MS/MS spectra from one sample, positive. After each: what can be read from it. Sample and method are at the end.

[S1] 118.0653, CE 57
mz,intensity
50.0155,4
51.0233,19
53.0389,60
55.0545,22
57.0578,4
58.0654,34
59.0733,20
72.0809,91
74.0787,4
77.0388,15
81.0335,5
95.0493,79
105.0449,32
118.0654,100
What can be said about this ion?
Composition C8H8N+; not identified further. Eluted at 535 s.

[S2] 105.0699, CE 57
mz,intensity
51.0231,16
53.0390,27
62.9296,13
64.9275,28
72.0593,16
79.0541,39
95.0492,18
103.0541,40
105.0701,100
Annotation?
Composition C8H9+; not identified further. The spectrum may be mixed. Eluted at 535 s.

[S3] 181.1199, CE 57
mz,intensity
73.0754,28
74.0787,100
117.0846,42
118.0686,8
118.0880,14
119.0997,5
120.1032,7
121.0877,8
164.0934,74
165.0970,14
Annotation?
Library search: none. No formula scored well. Precursor loses NH3 to 164.0934. Fragments with one fitting formula: 164.0934 C7H10N5+. Eluted at 535 s.

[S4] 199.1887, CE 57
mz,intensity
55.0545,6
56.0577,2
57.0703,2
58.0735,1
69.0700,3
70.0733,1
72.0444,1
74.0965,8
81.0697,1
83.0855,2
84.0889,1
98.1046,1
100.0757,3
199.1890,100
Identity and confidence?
Likely Azacyclotridecan-2-one, O=C1CCCCCCCCCCCN1 (C12H23NO, [M+H]+). The selected precursor is its M+1 isotope peak. Eluted at 534 s.

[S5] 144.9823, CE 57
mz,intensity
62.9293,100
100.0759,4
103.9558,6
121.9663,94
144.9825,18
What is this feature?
Likely inorganic or metal-containing ion. Eluted at 536 s.

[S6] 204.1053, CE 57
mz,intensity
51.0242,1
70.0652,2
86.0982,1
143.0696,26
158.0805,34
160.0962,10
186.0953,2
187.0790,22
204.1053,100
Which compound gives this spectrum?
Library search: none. No formula scored well. Precursor loses NH3 to 187.0790. Fragments with one fitting formula: 70.0652 C4H8N+. Eluted at 534 s.

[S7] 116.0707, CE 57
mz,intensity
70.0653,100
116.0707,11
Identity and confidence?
Likely Proline, O=C(O)C1CCCN1 or a close isomer (C5H9NO2, [M+H]+). Class: Carboxylic acids and derivatives. Eluted at 534 s.
Chance of each structure for C5H9NO2 [M+H]+: Proline, O=C(O)C1CCCN1 0.46; not listed 0.54
Peaks: m/z 70.0653 C4H8N+; m/z 116.0707 precursor

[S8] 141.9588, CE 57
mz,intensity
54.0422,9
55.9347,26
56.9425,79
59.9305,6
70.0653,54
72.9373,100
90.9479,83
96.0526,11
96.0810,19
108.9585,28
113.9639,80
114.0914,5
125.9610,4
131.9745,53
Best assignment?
Likely inorganic or metal-containing ion. Eluted at 535 s.

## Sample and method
Organism listed for the study: Eggerthella lenta
MS platform: Thermo Q Exactive HF hybrid Orbitrap
This injection: strain: c; material: Bacterial culture supernatant; time point: TP4; chromatography: HILIC; ACQUITY UPLC BEH Amide (150 x 2.1mm,1.7um); time: 56
Title: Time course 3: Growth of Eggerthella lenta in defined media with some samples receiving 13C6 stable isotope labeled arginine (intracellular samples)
